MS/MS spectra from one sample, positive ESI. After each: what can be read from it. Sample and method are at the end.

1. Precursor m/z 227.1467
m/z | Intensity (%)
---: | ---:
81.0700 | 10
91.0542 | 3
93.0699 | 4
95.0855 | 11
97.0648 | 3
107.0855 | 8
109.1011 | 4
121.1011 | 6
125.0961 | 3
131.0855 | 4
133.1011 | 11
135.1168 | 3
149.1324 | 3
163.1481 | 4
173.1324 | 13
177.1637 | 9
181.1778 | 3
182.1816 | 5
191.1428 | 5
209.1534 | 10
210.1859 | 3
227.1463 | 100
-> Ion formula probably C13H23OS+. This spectrum alone may not be enough to confirm it. It comes off at 8.2 min.
Assigned peaks: m/z 81.0700 C6H9+ | m/z 91.0542 C7H7+ | m/z 93.0699 C7H9+ | m/z 95.0855 C7H11+ | m/z 97.0648 C6H9O+ | m/z 107.0855 C8H11+ | m/z 109.1011 C8H13+ | m/z 125.0961 C8H13O+ | m/z 131.0855 C10H11+ | m/z 133.1011 C10H13+ | m/z 135.1168 C10H15+ | m/z 149.1324 C11H17+ | m/z 163.1481 C12H19+ | m/z 173.1324 C13H17+ | m/z 177.1637 C13H21+ | m/z 191.1428 C13H19O+ | m/z 227.1463 precursor

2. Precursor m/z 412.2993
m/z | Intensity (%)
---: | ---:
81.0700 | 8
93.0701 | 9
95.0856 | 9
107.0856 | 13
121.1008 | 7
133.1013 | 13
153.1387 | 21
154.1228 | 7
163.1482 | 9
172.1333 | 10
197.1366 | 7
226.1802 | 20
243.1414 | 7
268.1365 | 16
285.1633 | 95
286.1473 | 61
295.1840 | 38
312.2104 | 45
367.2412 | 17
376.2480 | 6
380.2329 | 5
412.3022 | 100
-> Mass differences fit C2H7N to 367.2412. Small ions: 172.1333 C9H18NO2+, 163.1482 C12H19+, 154.1228 C9H16NO+, 153.1387 C9H17N2+, 133.1013 C10H13+, 107.0856 C8H11+, 95.0856 C7H11+, 93.0701 C7H9+, 81.0700 C6H9+. It comes off at 7.9 min.

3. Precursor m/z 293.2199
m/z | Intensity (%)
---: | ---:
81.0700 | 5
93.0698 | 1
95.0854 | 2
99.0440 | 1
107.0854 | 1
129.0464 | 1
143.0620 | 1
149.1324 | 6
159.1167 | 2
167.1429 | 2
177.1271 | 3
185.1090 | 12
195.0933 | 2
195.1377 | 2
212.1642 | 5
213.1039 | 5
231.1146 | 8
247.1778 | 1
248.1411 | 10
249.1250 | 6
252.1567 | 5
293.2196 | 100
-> Ion formula C15H30N2NaO2+; adduct and structure open. Another ion of the same compound would help confirm this. It comes off at 7.4 min.

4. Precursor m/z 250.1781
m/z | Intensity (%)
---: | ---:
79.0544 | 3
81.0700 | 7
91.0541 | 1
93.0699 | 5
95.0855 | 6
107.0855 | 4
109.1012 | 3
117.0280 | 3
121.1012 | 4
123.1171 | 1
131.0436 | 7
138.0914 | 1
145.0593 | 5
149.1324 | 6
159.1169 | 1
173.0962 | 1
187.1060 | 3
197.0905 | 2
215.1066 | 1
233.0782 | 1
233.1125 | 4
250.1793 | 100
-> Small ions: 123.1171 C9H15+, 109.1012 C8H13+, 95.0855 C7H11+, 91.0541 C7H7+, 81.0700 C6H9+. It comes off at 7.7 min.

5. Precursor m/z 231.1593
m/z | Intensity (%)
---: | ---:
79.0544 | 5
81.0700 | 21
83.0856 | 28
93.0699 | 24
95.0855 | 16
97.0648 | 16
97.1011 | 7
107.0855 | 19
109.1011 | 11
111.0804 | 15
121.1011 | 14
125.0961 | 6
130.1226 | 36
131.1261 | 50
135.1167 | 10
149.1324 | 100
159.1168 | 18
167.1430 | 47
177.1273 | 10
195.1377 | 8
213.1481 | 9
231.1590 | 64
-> [M+H]+ of C12H22O4; probably Dodecanedioic acid, O=C(O)CCCCCCCCCCC(=O)O or a near isomer. Class: Fatty Acyls. It comes off at 7.9 min.
Assigned peaks: m/z 79.0544 C6H7+ | m/z 81.0700 C6H9+ | m/z 83.0856 C6H11+ | m/z 93.0699 C7H9+ | m/z 95.0855 C7H11+ | m/z 97.0648 C6H9O+ | m/z 97.1011 C7H13+ | m/z 107.0855 C8H11+ | m/z 109.1011 C8H13+ | m/z 111.0804 C7H11O+ | m/z 125.0961 C8H13O+ | m/z 135.1167 C10H15+ | m/z 149.1324 C11H17+ | m/z 159.1168 C12H15+ | m/z 167.1430 C11H19O+ | m/z 177.1273 C12H17O+ | m/z 195.1377 C12H19O2+ | m/z 213.1481 C12H21O3+ | m/z 231.1590 precursor
Ranked candidates for C12H22O4 [M+H]+: Dodecanedioic acid, O=C(O)CCCCCCCCCCC(=O)O 74% | none of these 26%

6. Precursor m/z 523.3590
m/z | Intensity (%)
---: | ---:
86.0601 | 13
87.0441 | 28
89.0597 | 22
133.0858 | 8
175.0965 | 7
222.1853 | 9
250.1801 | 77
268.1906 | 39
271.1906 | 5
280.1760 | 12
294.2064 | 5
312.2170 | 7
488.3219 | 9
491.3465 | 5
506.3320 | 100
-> Ranked ion formulas (unconfirmed): C25H51N2O9+ 0.86. Under C25H51N2O9+: assigned ions: 506.3320 C25H48NO9+, 488.3219 C25H46NO8+, 280.1760 C12H26NO6+, 271.1906 C15H27O4+, 268.1906 C15H26NO3+, 250.1801 C15H24NO2+, 222.1853 C14H24NO+, 175.0965 C8H15O4+, 133.0858 C6H13O3+, 89.0597 C4H9O2+, 87.0441 C4H7O2+, 86.0601 C4H8NO+. Mass differences fit NH3 to 506.3320. It comes off at 8.4 min.

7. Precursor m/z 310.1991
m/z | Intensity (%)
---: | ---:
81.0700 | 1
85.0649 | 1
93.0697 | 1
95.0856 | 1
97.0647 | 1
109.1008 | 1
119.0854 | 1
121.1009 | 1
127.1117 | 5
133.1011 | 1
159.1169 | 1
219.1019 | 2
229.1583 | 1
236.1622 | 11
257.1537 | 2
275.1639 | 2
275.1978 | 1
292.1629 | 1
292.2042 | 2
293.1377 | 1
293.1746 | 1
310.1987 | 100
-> Ion formula probably C15H29NNaO4+. Another ion of the same compound would help confirm this. It comes off at 8.3 min.
Assigned peaks: m/z 81.0700 C6H9+ | m/z 85.0649 C5H9O+ | m/z 93.0697 C7H9+ | m/z 95.0856 C7H11+ | m/z 97.0647 C6H9O+ | m/z 109.1008 C8H13+ | m/z 119.0854 C9H11+ | m/z 127.1117 C8H15O+ | m/z 133.1011 C10H13+ | m/z 159.1169 C12H15+ | m/z 236.1622 C12H23NNaO2+ | m/z 310.1987 precursor

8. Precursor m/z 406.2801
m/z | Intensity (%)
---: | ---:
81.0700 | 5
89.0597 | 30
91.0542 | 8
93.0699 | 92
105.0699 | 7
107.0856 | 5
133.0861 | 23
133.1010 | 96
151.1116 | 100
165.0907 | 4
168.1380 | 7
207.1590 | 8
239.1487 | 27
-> Likely formula C20H36O7 ([M+NH4]+, ion C20H40NO7+). It comes off at 7.5 min.
Assigned peaks: m/z 81.0700 C6H9+ | m/z 89.0597 C4H9O2+ | m/z 91.0542 C7H7+ | m/z 93.0699 C7H9+ | m/z 105.0699 C8H9+ | m/z 107.0856 C8H11+ | m/z 133.0861 C6H13O3+ | m/z 133.1010 C10H13+ | m/z 151.1116 C10H15O+ | m/z 165.0907 C10H13O2+ | m/z 168.1380 C10H18NO+ | m/z 207.1590 C10H23O4+ | m/z 239.1487 C10H23O6+

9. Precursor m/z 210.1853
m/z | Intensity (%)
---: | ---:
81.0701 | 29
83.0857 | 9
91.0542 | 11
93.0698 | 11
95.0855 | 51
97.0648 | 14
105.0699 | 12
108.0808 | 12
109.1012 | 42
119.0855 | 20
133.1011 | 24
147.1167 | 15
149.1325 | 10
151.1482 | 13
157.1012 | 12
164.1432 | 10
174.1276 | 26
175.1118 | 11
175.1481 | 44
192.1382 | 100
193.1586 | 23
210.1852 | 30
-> Ion formula probably C13H24NO+. It comes off at 7.9 min.
Assigned peaks: m/z 81.0701 C6H9+ | m/z 83.0857 C6H11+ | m/z 91.0542 C7H7+ | m/z 93.0698 C7H9+ | m/z 95.0855 C7H11+ | m/z 97.0648 C6H9O+ | m/z 105.0699 C8H9+ | m/z 108.0808 C7H10N+ | m/z 109.1012 C8H13+ | m/z 133.1011 C10H13+ | m/z 147.1167 C11H15+ | m/z 149.1325 C11H17+ | m/z 151.1482 C11H19+ | m/z 164.1432 C11H18N+ | m/z 175.1481 C13H19+ | m/z 193.1586 C13H21O+ | m/z 210.1852 precursor

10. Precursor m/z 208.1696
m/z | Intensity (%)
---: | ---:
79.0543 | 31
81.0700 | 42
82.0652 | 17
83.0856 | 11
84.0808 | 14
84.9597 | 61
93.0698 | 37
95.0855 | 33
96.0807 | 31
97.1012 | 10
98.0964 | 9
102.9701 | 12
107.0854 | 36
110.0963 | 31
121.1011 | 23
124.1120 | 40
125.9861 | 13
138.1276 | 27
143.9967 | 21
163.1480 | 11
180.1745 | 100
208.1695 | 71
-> Ion formula probably C13H22NO+. It comes off at 8.2 min.
Assigned peaks: m/z 79.0543 C6H7+ | m/z 81.0700 C6H9+ | m/z 82.0652 C5H8N+ | m/z 83.0856 C6H11+ | m/z 84.0808 C5H10N+ | m/z 93.0698 C7H9+ | m/z 95.0855 C7H11+ | m/z 96.0807 C6H10N+ | m/z 97.1012 C7H13+ | m/z 98.0964 C6H12N+ | m/z 107.0854 C8H11+ | m/z 110.0963 C7H12N+ | m/z 124.1120 C8H14N+ | m/z 138.1276 C9H16N+ | m/z 163.1480 C12H19+ | m/z 180.1745 C12H22N+ | m/z 208.1695 precursor

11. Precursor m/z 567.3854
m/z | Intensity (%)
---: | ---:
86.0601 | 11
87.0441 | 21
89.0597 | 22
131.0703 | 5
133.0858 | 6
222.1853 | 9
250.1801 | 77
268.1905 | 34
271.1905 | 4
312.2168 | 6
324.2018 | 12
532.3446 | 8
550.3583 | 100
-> Ranked ion formulas (unconfirmed): C27H55N2O10+ 0.81. Under C27H55N2O10+: peaks explained: 550.3583 C27H52NO10+, 324.2018 C14H30NO7+, 271.1905 C15H27O4+, 268.1905 C15H26NO3+, 250.1801 C15H24NO2+, 222.1853 C14H24NO+, 133.0858 C6H13O3+, 131.0703 C6H11O3+, 89.0597 C4H9O2+, 87.0441 C4H7O2+, 86.0601 C4H8NO+. Mass differences fit NH3 to 550.3583. It comes off at 8.4 min.

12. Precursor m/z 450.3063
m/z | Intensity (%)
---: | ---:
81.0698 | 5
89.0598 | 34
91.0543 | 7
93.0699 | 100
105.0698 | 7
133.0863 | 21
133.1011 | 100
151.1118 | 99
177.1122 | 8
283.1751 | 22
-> Likely formula C22H40O8 ([M+NH4]+, ion C22H44NO8+). It comes off at 7.6 min.
Assigned peaks: m/z 81.0698 C6H9+ | m/z 89.0598 C4H9O2+ | m/z 91.0543 C7H7+ | m/z 93.0699 C7H9+ | m/z 105.0698 C8H9+ | m/z 133.0863 C6H13O3+ | m/z 133.1011 C10H13+ | m/z 151.1118 C10H15O+ | m/z 177.1122 C8H17O4+ | m/z 283.1751 C12H27O7+

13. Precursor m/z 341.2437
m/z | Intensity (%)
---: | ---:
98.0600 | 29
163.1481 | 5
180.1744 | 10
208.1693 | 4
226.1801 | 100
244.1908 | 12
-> Likely formula C18H32N2O4 ([M+H]+, ion C18H33N2O4+). It comes off at 7.5 min.
Assigned peaks: m/z 98.0600 C5H8NO+ | m/z 163.1481 C12H19+ | m/z 180.1744 C12H22N+ | m/z 208.1693 C13H22NO+ | m/z 226.1801 C13H24NO2+ | m/z 244.1908 C13H26NO3+

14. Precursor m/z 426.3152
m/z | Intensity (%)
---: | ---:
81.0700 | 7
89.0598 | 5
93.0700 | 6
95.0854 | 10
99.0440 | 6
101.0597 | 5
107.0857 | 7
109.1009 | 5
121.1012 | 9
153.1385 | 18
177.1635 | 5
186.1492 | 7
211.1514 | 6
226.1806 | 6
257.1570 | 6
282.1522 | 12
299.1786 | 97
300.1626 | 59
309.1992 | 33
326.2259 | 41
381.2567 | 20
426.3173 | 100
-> Mass differences fit C2H7N to 381.2567. Small ions: 153.1385 C9H17N2+, 109.1009 C8H13+, 107.0857 C8H11+, 101.0597 C5H9O2+, 99.0440 C5H7O2+, 95.0854 C7H11+, 93.0700 C7H9+, 89.0598 C4H9O2+, 81.0700 C6H9+. It comes off at 8.4 min.

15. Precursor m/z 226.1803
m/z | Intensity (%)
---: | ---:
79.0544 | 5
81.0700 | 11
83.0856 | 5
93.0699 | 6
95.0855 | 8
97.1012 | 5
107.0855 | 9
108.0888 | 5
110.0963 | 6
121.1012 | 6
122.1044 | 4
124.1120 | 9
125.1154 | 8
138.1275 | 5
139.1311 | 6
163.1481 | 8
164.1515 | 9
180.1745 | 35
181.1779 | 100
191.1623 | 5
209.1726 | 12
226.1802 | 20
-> Ion formula C13H24NO2+; adduct and structure open. Much of the strong signal is not assigned to this ion. It comes off at 8.3 min.

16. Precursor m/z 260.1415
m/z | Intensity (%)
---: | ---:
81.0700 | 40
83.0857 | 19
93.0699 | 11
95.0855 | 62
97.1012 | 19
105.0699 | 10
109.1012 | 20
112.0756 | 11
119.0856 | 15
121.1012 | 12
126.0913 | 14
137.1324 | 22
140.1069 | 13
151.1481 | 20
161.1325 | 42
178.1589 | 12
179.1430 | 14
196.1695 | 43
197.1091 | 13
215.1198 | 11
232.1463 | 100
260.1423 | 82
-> Ranked ion formulas (unconfirmed): C12H23NO3P+ 0.68; C13H23ClNO2+ 0.26. The first would be C12H22NO3P as [M+H]+. Under C12H23NO3P+: main product ions: 178.1589 C12H20N+, 161.1325 C12H17+, 151.1481 C11H19+, 137.1324 C10H17+, 119.0856 C9H11+, 109.1012 C8H13+, 105.0699 C8H9+, 97.1012 C7H13+, 95.0855 C7H11+, 93.0699 C7H9+, 83.0857 C6H11+, 81.0700 C6H9+. Mass differences fit CO to 232.1463, CH3NO to 215.1198. It comes off at 8.3 min.

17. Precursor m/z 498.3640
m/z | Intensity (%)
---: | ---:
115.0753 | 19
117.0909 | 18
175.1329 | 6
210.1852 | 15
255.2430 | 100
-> Ion formula probably C24H52NO9+. A better scan would help confirm this. Much of the strong signal is not assigned to this ion. It comes off at 8.0 min.

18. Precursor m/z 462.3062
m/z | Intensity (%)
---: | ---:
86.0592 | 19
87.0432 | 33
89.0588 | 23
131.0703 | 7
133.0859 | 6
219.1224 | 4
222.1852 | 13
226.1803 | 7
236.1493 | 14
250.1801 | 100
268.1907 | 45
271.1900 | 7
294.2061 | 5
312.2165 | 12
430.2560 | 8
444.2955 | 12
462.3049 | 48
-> Ion formula probably C23H44NO8+. Another ion of the same compound would help confirm this. It comes off at 8.1 min.
Assigned peaks: m/z 86.0592 C4H8NO+ | m/z 87.0432 C4H7O2+ | m/z 89.0588 C4H9O2+ | m/z 131.0703 C6H11O3+ | m/z 133.0859 C6H13O3+ | m/z 219.1224 C10H19O5+ | m/z 222.1852 C14H24NO+ | m/z 226.1803 C13H24NO2+ | m/z 236.1493 C10H22NO5+ | m/z 250.1801 C15H24NO2+ | m/z 268.1907 C15H26NO3+ | m/z 271.1900 C15H27O4+ | m/z 312.2165 C17H30NO4+ | m/z 444.2955 C23H42NO7+ | m/z 462.3049 precursor

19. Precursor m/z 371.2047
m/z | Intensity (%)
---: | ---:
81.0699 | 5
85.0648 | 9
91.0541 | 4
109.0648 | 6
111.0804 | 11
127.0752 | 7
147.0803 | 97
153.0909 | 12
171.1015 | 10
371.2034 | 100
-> Ranked ion formulas (unconfirmed): C17H32NaO7+ 0.10. Small ions: 171.1015 C9H15O3+, 127.0752 C7H11O2+, 111.0804 C7H11O+, 109.0648 C7H9O+, 85.0648 C5H9O+. It comes off at 7.5 min.

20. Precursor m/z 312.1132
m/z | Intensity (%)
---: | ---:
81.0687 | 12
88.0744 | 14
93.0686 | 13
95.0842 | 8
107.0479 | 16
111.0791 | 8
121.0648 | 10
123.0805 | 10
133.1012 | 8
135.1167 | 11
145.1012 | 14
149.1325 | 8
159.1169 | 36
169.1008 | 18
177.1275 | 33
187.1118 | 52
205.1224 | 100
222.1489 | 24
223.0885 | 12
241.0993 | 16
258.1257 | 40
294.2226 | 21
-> Small ions: 169.1008 C13H13+, 159.1169 C12H15+, 145.1012 C11H13+, 133.1012 C10H13+, 121.0648 C8H9O+. It comes off at 7.7 min.

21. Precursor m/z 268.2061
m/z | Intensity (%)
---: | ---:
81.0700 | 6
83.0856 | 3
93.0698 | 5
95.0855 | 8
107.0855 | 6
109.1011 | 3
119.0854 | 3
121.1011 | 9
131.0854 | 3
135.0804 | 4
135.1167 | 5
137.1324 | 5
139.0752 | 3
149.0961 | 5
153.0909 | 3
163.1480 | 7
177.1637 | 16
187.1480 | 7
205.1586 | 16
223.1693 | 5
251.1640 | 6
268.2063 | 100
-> Ion formula probably C19H26N+. It comes off at 7.8 min.
Assigned peaks: m/z 81.0700 C6H9+ | m/z 83.0856 C6H11+ | m/z 93.0698 C7H9+ | m/z 95.0855 C7H11+ | m/z 107.0855 C8H11+ | m/z 109.1011 C8H13+ | m/z 119.0854 C9H11+ | m/z 131.0854 C10H11+ | m/z 135.1167 C10H15+ | m/z 137.1324 C10H17+ | m/z 163.1480 C12H19+ | m/z 177.1637 C13H21+ | m/z 187.1480 C14H19+ | m/z 268.2063 precursor

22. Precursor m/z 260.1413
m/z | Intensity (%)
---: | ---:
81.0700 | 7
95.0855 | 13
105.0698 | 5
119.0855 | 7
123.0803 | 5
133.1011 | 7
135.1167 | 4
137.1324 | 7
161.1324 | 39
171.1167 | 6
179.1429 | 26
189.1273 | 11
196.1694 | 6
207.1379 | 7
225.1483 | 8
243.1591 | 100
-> Small ions: 171.1167 C13H15+, 161.1324 C12H17+, 137.1324 C10H17+, 133.1011 C10H13+, 119.0855 C9H11+, 95.0855 C7H11+, 81.0700 C6H9+. It comes off at 7.8 min.

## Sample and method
Source given for the study: environmental samples
Acquired on: Q Exactive
Preparation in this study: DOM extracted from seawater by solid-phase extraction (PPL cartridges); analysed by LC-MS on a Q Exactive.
Setting: coral reef
Extract: solid-phase extraction (PPL)
Method: Q Exactive LC-MS
Material: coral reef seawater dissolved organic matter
Dataset: DOM - Curacao Coral Reef
